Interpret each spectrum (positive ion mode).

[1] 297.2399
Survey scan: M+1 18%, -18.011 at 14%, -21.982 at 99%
(55.055 2%)(C4H7+) (57.070 2%)(C4H9+) (67.054 2%)(C5H7+) (69.070 2%)(C5H9+) (71.086 1%)(C5H11+)
(79.054 1%)(C6H7+) (81.070 2%)(C6H9+) (83.086 2%)(C6H11+) (93.070 2%)(C7H9+) (95.086 2%)(C7H11+)
(107.086 2%)(C8H11+) (109.101 2%)(C8H13+) (279.232 3%) (297.240 100%)(precursor)
Which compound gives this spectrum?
Composition C16H34NaO3+; not identified further. Class: Organooxygen compounds. Another ion of the same compound would help confirm this. Confidence 0.98. Retention 9.5 min. Collision energy 40.

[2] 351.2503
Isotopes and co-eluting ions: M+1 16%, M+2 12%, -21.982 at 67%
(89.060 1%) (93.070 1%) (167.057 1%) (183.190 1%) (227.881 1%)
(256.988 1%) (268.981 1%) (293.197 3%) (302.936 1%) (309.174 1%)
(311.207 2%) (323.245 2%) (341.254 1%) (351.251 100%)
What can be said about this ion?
No confident formula. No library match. Retention 9.5 min. Collision energy 40.

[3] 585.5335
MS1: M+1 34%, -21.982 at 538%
(304.261 100%)(C18H35NNaO+)
Annotation?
Composition C36H70N2NaO2+; not identified further. Another ion of the same compound would help confirm this. Confidence 0.98. Retention 9.8 min. Collision energy 40.

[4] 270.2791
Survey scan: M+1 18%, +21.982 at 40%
(55.055 1%)(C4H7+) (57.070 5%)(C4H9+) (69.070 1%)(C5H9+) (71.049 1%)(C4H7O+) (71.086 2%)(C5H11+)
(74.060 3%)(C3H8NO+) (81.070 1%)(C6H9+) (83.086 1%)(C6H11+) (88.076 9%)(C4H10NO+) (102.092 5%)(C5H12NO+)
(116.107 2%)(C6H14NO+) (158.154 1%)(C9H20NO+) (186.186 1%)(C11H24NO+ loss of C6H12) (270.279 100%)(precursor)
What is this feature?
Tentatively Heptadecanamide, CCCCCCCCCCCCCCCCC(N)=O or a related isomer (C17H35NO, [M+H]+). Class: Fatty Acyls. Confidence 0.59. Retention 9.8 min. Collision energy 40.
Chance of each structure for C17H35NO [M+H]+: Heptadecanamide, CCCCCCCCCCCCCCCCC(N)=O (59%); something else (41%)

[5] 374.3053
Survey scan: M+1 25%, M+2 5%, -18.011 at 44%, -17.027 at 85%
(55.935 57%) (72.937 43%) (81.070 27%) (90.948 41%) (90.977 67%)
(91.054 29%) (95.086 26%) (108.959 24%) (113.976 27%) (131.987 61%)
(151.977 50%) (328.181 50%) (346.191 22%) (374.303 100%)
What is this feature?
No confident formula. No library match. Retention 10.0 min. Collision energy 40.

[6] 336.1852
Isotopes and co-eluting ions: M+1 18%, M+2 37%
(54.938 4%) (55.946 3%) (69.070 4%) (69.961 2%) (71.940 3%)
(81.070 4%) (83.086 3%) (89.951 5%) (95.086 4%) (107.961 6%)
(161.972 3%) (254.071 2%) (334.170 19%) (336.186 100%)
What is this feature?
No confident formula. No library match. Retention 10.0 min. Collision energy 40.

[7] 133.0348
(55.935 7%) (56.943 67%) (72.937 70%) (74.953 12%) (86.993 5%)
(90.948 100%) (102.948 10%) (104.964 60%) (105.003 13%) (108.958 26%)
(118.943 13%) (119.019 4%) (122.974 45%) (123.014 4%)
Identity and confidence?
Reads as inorganic or metal-containing ion. Confidence 0.80. The spectrum may be mixed. Retention 10.5 min. Collision energy 40.

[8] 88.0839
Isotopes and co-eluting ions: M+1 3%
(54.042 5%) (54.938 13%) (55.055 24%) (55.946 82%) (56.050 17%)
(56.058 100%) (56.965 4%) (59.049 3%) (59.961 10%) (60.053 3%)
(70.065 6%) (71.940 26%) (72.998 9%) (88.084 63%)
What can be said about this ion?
Mass differences fit CH4O to 56.058. No confident formula. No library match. Retention 12.6 min. Collision energy 40.

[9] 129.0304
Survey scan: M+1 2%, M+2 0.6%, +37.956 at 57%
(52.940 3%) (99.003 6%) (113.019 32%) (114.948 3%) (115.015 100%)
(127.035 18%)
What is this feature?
Reads as magnesium adduct ion (MgC6H5N2+). A better scan would help confirm this. Confidence 0.92. Retention 12.7 min. Collision energy 40.

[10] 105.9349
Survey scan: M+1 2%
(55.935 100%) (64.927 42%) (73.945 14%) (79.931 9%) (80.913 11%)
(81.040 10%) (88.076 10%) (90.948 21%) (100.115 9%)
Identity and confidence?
Reads as inorganic or metal-containing ion. Confidence 0.80. Retention 14.1 min. Collision energy 40.

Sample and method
Source: Mus musculus
Acquired on: Thermo Q Exactive HF hybrid Orbitrap
Material: brown adipose tissue
Method: positive mode, BEH C18
Treatment: room temperature control 23 C
Genotype: wild type
Time: 2 days
Project: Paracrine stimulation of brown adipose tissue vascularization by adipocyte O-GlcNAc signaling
